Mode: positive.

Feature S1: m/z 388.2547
VERY STRONG: m/z 87.0443 [C4H7O2+], 89.0600 [C4H9O2+]
STRONG: m/z 133.0862
MEDIUM: m/z 131.0706 [C6H11O3+], 133.0499 [C5H9O4+], 175.0969 [C8H15O4+], 177.1125 [C8H17O4+], 219.1232, 307.1759 [C14H27O7+ (C2H11NO2 lost)], 371.1921
WEAK: m/z 103.0392 [C4H7O3+], 113.0599 [C6H9O2+], 177.0766 [C7H13O5+], 371.2303
Result: [M+NH4]+ of C16H34O9; a weak lead is COC(COCCOCCOCCOCCOCCOCCO)OC or something close to it. Observed at 3.1 min.
Possible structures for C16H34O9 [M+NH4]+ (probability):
- Octaethylene glycol, OCCOCCOCCOCCOCCOCCOCCOCCO: 30%
- COC(COCCOCCOCCOCCOCCOCCO)OC: 15%
- not listed: 55%

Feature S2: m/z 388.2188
VERY STRONG: m/z 87.0444 [C4H7O2+], 89.0600 [C4H9O2+]
STRONG: m/z 133.0862
MEDIUM: m/z 131.0706 [C6H11O3+], 177.1126 [C8H17O4+], 219.1232, 307.1758 [C14H27O7+ (CH7NO3 lost)], 371.1907, 371.2294
WEAK: m/z 103.0392 [C4H7O3+], 133.0499 [C5H9O4+], 175.0972 [C8H15O4+], 177.0768 [C7H13O5+], 388.2137
Result: Ion formula probably C15H34NO10+. Observed at 3.2 min.

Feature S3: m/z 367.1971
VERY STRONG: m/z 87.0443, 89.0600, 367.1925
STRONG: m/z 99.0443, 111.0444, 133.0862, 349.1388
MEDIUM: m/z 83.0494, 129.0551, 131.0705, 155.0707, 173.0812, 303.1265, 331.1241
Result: By mass alone: 173.0812 C8H13O4+, 155.0707 C8H11O3+, 131.0705 C6H11O3+, 129.0551 C6H9O3+, 111.0444 C6H7O2+, 99.0443 C5H7O2+, 89.0600 C4H9O2+, 87.0443 C4H7O2+, 83.0494 C5H7O+. Often a marker: 89.0600 (polyethylene glycol unit); isomers are possible. Observed at 3.2 min.

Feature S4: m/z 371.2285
VERY STRONG: m/z 89.0600 [C4H9O2+]
STRONG: m/z 133.0862
MEDIUM: m/z 87.0443 [C4H7O2+], 177.1124 [C8H17O4+ (C8H18O5 lost)], 193.0658, 289.1078, 351.1600, 353.1312
WEAK: m/z 195.0612, 201.0916 [C13H13O2+ (C3H22O7 lost)], 261.1115, 283.1758 [C12H27O7+ (C4H8O2 lost)], 307.1201, 335.1137
Result: Ion formula probably C16H35O9+. Another ion of the same compound would help confirm this. Observed at 3.2 min.

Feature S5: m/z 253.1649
VERY STRONG: m/z 89.0599 [C4H9O2+ (C7H16O4 lost)], 103.0756 [C5H11O2+ (C6H14O4 lost)]
STRONG: m/z 133.0862
MEDIUM: m/z 147.1018 [C7H15O3+ (C4H10O3 lost)]
WEAK: m/z 177.1127 [C8H17O4+ (C3H8O2 lost)]
Result: [M+H]+ of C11H24O6; a weak lead is 2,5,8,11,14-Pentaoxahexadecan-16-ol, COCCOCCOCCOCCOCCO or something close to it. Likely class: Organooxygen compounds. Observed at 3.2 min.
Possible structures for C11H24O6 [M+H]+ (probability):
- 2,5,8,11,14-Pentaoxahexadecan-16-ol, COCCOCCOCCOCCOCCO: 22%
- not listed: 78%

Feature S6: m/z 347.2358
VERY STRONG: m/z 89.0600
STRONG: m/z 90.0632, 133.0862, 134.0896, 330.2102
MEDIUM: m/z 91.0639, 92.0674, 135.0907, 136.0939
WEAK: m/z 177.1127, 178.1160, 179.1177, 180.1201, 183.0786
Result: Precursor loses NH3 to 330.2102. By mass alone: 89.0600 C4H9O2+. Often a marker: 89.0600 (polyethylene glycol unit); isomers are possible. Observed at 3.2 min.

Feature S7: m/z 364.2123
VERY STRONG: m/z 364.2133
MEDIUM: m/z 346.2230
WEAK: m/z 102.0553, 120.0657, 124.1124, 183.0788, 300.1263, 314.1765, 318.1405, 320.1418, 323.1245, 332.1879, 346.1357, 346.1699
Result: Ion formula probably C20H30NO5+. Observed at 3.3 min.

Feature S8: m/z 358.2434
VERY STRONG: m/z 103.0392 [C4H7O3+]
STRONG: m/z 89.0599 [C4H9O2+], 133.0862
MEDIUM: m/z 87.0443 [C4H7O2+], 147.0655 [C6H11O4+], 191.0917 [C8H15O5+ (C7H21NO3 lost)], 341.1815
WEAK: m/z 121.0862 [C5H13O3+], 131.0705 [C6H11O3+], 163.0968 [C7H15O4+ (C8H21NO4 lost)], 177.1125 [C8H17O4+ (C7H19NO4 lost)], 207.1232, 235.1181, 323.1708
Result: Ion formula probably C15H36NO8+. Observed at 3.3 min.

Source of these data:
Source given for the study: environmental samples
Acquired on: Q Exactive
Study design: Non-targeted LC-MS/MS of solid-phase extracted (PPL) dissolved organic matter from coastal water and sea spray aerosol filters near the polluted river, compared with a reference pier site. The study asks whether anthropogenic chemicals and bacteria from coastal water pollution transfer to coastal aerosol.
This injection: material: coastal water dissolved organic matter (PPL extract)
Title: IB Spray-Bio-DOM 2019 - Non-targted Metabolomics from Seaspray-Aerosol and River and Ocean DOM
